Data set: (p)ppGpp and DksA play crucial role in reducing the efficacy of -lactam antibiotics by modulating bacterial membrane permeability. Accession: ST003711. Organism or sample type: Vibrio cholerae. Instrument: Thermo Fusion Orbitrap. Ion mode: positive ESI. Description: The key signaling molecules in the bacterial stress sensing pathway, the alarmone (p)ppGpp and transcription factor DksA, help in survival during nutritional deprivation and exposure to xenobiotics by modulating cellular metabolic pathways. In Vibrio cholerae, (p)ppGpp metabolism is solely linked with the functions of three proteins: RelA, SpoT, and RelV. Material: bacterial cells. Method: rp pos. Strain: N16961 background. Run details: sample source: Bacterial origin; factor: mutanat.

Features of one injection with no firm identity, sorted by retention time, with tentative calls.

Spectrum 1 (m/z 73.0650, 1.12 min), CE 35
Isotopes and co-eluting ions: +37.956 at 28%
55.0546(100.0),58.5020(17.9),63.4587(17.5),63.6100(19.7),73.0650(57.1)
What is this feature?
C4H9O+; most likely C4H8O as [M+H]+. No structure assigned. A better scan would help confirm this.
Structure candidates for C4H8O [M+H]+, most likely first: 2-methylpropanal, CC(C)C=O 0.19; Butanone, CCC(C)=O 0.08; 3-Buten-1-ol, C=CCCO 0.07; Cyclobutanol, OC1CCC1 0.05; Tetrahydrofuran, C1CCOC1 0.03; not listed 0.58
Peak assignments: m/z 55.0546 C4H7+ loss of H2O; m/z 73.0650 C4H9O+ (precursor)

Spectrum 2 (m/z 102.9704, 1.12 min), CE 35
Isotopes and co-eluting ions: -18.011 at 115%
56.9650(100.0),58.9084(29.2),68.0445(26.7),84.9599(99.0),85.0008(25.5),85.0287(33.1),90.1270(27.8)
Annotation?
Likely inorganic or metal-containing ion.

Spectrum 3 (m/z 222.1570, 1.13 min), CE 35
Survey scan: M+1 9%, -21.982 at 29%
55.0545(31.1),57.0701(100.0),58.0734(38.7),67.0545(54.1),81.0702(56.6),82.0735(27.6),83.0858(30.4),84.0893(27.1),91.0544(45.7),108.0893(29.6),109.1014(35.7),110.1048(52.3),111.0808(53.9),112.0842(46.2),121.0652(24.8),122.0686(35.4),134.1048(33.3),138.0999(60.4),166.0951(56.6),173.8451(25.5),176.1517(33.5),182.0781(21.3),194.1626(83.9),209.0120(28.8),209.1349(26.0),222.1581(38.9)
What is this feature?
The ion is C14H21O2+. What was isolated is the M+1 isotope of that ion.

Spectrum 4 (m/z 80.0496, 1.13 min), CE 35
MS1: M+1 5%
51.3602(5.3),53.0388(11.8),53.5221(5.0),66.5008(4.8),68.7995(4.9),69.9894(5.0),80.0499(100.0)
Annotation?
The ion is C5H6N+. A better scan would help confirm this.

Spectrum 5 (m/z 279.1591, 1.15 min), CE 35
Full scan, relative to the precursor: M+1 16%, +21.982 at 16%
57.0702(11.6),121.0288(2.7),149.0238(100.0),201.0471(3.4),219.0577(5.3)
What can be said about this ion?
Likely Dibutyl phthalate, CCCCOC(=O)c1ccccc1C(=O)OCCCC or a close isomer (C16H22O4, [M+H]+). Class: Benzene and substituted derivatives.
Structure candidates for C16H22O4 [M+H]+, most likely first: Dibutyl phthalate, CCCCOC(=O)c1ccccc1C(=O)OCCCC 0.82; Diisobutyl phthalate, CC(C)COC(=O)c1ccccc1C(=O)OCC(C)C 0.06; not listed 0.12
Peak assignments: m/z 57.0702 C4H9+; m/z 149.0238 C8H5O3+

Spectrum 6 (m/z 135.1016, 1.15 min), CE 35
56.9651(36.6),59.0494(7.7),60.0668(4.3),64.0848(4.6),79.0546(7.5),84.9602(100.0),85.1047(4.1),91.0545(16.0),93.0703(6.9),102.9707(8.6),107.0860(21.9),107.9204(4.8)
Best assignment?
Ion formula probably C6H15O3+. Much of the strong signal is not assigned to this ion. The spectrum may be mixed.

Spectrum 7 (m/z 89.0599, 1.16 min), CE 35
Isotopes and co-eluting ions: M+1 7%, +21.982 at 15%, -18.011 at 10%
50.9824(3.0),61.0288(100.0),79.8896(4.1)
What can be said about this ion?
The ion is C4H9O2+. A better scan would help confirm this.
Structure candidates for C4H8O2 [M+H]+, most likely first: Ethyl acetate, CCOC(C)=O 0.19; not listed 0.81
Peak assignments: m/z 61.0288 C2H5O2+ loss of C2H4

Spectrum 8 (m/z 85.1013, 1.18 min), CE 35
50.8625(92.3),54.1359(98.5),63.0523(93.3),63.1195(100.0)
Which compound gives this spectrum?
Ion formula probably C6H13+. A better scan would help confirm this. Much of the strong signal is not assigned to this ion. The spectrum may be mixed.

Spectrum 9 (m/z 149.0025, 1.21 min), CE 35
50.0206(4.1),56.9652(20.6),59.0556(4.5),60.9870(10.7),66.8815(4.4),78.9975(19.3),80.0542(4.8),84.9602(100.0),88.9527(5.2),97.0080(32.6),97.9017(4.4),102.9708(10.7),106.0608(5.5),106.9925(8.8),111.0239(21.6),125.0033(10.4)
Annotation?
Likely calcium adduct ion: CaC5H5N2O+.

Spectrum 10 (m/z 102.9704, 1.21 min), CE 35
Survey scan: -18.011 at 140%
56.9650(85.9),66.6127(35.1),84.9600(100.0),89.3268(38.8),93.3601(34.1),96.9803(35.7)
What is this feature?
Likely inorganic or metal-containing ion. A better scan would help confirm this.

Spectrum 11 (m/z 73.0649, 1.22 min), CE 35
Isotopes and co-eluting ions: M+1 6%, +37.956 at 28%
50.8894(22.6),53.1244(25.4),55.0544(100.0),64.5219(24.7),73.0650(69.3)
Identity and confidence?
C4H9O+; most likely C4H8O as [M+H]+. No structure assigned. A better scan would help confirm this.
Structure candidates for C4H8O [M+H]+, most likely first: Butanone, CCC(C)=O 0.28; 2-methylpropanal, CC(C)C=O 0.12; Tetrahydrofuran, C1CCOC1 0.06; 3-Buten-1-ol, C=CCCO 0.05; Cyclobutanol, OC1CCC1 0.03; not listed 0.46
Peak assignments: m/z 55.0544 C4H7+ loss of H2O; m/z 73.0650 C4H9O+ (precursor)

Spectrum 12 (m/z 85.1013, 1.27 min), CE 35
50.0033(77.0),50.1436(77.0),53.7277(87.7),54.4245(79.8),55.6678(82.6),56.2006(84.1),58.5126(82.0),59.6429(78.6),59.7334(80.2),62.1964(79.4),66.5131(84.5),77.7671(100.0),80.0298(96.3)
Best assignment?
Ion formula probably C6H13+. A better scan would help confirm this. Much of the strong signal is not assigned to this ion. The spectrum may be mixed.

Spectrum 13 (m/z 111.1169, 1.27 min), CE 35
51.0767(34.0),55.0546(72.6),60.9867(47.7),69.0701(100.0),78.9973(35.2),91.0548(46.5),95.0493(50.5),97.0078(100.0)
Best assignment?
The ion is C8H15+. Much of the strong signal is not assigned to this ion. The spectrum may be mixed.

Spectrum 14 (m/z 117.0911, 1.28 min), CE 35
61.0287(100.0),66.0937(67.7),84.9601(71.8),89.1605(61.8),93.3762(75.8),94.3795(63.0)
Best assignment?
The ion is C6H13O2+. Much of the strong signal is not assigned to this ion. The spectrum may be mixed.

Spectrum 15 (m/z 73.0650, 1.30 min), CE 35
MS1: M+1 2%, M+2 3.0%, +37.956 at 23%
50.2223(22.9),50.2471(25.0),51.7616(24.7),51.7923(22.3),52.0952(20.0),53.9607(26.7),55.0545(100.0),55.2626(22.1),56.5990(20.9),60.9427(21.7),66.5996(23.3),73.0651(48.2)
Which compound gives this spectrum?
The ion is C4H9O+. Much of the strong signal is not assigned to this ion.
